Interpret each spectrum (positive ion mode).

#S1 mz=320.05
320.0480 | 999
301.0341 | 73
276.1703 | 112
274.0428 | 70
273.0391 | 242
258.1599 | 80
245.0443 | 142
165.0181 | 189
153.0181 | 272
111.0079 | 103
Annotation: Fragments with one fitting formula: 111.0079 C5H3O3+. No formula scored well. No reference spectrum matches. Retention 1.9 min.

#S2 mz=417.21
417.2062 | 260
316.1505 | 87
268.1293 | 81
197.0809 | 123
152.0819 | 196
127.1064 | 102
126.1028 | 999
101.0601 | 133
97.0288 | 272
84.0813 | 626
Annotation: Fragments with one fitting formula: 152.0819 C7H10N3O+, 101.0601 C5H9O2+, 97.0288 C5H5O2+, 84.0813 C5H10N+. Often a marker: 84.0813 (lysine or pipecolate immonium); isomers are possible. No formula scored well. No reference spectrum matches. Retention 1.9 min.

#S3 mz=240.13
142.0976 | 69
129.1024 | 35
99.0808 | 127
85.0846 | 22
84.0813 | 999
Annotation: Fragments with one fitting formula: 142.0976 C6H12N3O+. No formula scored well. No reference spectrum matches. Retention 1.9 min.

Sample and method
Species: Euphorbiaceae
MS platform: Q-Exactive Plus
Preparation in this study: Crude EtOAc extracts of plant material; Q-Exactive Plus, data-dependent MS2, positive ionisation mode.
Material: plant crude extract
Setting: New Caledonia
Extract: ethyl acetate
Method: Q-Exactive Plus, ddMS2, positive mode
Dataset: New Caledonian Euphorbiaceae part1
